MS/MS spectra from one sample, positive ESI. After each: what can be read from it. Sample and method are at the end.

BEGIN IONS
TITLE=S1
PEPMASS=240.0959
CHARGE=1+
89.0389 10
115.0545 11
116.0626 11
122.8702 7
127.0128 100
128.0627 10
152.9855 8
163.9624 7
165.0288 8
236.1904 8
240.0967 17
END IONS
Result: The ion is C13H17ClNO+. The selected precursor is its M+2 isotope peak. Retention 28.1 min. Energy setting: 53.

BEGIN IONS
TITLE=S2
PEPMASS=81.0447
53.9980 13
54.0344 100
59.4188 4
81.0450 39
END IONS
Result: Ion C4H5N2+, likely [M+H]+ of C4H4N2; structure open. Retention 28.1 min. Energy setting: 53.
Annotated peaks: 54.0344: C3H4N+ | 81.0450: C4H5N2+ precursor
Candidates for C4H4N2 [M+H]+, with the chance of each: Pyrimidine, c1cncnc1 29% | Pyridazine, c1ccnnc1 7% | Pyrazine, c1cnccn1 7% | not listed 57%

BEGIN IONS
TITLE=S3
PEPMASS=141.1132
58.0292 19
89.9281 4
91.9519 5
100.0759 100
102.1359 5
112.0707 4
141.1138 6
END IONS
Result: Ion formula probably C6H13N4+. A better scan would help confirm this. Much of the strong signal is not assigned to this ion. Retention 27.9 min. Energy setting: 53.

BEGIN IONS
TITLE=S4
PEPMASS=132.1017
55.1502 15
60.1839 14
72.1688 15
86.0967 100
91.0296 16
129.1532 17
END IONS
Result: Ion C6H14NO2+, likely [M+H]+ of C6H13NO2; structure open. Likely class: Carboxylic acids and derivatives. Retention 27.9 min. Energy setting: 53.
Annotated peaks: 86.0967: C5H12N+
Candidates for C6H13NO2 [M+H]+, with the chance of each: Isoleucine, CCC(C)C(N)C(=O)O 27% | Leucine, CC(C)CC(N)C(=O)O 5% | not listed 68%

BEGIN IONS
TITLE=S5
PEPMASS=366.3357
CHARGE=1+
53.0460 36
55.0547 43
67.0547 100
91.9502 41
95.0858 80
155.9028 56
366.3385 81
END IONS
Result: Ion formula probably C23H44NO2+. Retention 27.9 min. Energy setting: 53.
Annotated peaks: 55.0547: C4H7+ | 67.0547: C5H7+ | 95.0858: C7H11+ | 366.3385: C23H44NO2+ precursor

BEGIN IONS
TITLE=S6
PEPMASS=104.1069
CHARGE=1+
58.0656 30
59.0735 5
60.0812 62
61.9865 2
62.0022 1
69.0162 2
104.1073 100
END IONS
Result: Tentatively Choline, C[N+](C)(C)CCO (C5H14NO, [M]+). Likely class: Organonitrogen compounds. Retention 27.9 min. Energy setting: 53.
Annotated peaks: 58.0656: C3H8N+ | 60.0812: C3H10N+ | 104.1073: C5H14NO+ precursor
Candidates for C5H14NO [M]+, with the chance of each: Choline, C[N+](C)(C)CCO 67% | not listed 33%

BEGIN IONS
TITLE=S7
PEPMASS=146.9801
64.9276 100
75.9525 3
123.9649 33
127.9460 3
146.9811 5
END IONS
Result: Likely inorganic or metal-containing ion. Retention 28.1 min. Energy setting: 53.

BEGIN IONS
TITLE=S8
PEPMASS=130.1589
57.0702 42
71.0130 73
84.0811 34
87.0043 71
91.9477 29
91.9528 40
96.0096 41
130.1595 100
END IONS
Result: Ion formula probably C8H20N+. Much of the strong signal is not assigned to this ion. The spectrum may be mixed. Retention 27.9 min. Energy setting: 53.

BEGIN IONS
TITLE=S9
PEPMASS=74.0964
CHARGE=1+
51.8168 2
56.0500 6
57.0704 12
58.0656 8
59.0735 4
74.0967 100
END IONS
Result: The ion is C4H12N+. Likely class: Organonitrogen compounds. Retention 28.1 min. Energy setting: 53.
Annotated peaks: 57.0704: C4H9+ | 58.0656: C3H8N+ | 74.0967: C4H12N+ precursor
Candidates, with the chance of each: Tetramethylammonium, C[N+](C)(C)C as [M]+ 30% | N,N-Dimethylethylamine, CCN(C)C as [M+H]+ 9% | not listed 61%

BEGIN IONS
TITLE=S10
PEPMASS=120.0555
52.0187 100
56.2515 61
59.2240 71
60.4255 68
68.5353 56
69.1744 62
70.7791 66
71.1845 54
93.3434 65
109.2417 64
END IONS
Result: Ion formula probably C6H6N3+. This ion alone may not settle the call. Much of the strong signal is not assigned to this ion. Retention 28.0 min. Energy setting: 53.

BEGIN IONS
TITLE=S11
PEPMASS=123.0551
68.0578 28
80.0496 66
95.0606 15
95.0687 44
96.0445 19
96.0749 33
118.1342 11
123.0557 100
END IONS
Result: Best structure, with high confidence: Nicotinamide, NC(=O)c1cccnc1 (C6H6N2O, [M+H]+). The spectrum may be mixed. Retention 28.0 min. Energy setting: 53.

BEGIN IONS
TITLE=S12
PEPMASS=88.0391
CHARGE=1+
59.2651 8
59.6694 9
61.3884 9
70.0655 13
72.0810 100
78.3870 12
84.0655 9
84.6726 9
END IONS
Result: The ion is C3H6NO2+. Much of the strong signal is not assigned to this ion. Retention 28.1 min. Energy setting: 53.

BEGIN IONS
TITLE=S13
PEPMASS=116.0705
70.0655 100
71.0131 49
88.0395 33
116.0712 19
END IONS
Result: Tentatively Proline, O=C(O)C1CCCN1 (C5H9NO2, [M+H]+). Likely class: Carboxylic acids and derivatives. Retention 27.9 min. Energy setting: 53.
Annotated peaks: 70.0655: C4H8N+ | 71.0131: C3H3O2+ | 88.0395: C3H6NO2+ | 116.0712: C5H10NO2+ precursor
Candidates for C5H9NO2 [M+H]+, with the chance of each: Proline, O=C(O)C1CCCN1 59% | not listed 41%

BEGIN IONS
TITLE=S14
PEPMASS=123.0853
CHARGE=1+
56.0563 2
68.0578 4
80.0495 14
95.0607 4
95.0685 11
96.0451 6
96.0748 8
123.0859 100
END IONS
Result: Neutral losses: HCN to 96.0748. No formula scored well. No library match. Retention 28.0 min. Energy setting: 53.

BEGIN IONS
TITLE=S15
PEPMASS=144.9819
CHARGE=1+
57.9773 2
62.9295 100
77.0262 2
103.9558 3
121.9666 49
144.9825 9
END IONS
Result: Likely inorganic or metal-containing ion. Retention 28.0 min. Energy setting: 53.

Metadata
Organism or sample type: Rattus norvegicus
Acquired on: Thermo Q Exactive Orbitrap
Material: serum
Health: chronic social isolation (depression model)
Time: 3 weeks treatment
Treatment: vehicle (saline)
This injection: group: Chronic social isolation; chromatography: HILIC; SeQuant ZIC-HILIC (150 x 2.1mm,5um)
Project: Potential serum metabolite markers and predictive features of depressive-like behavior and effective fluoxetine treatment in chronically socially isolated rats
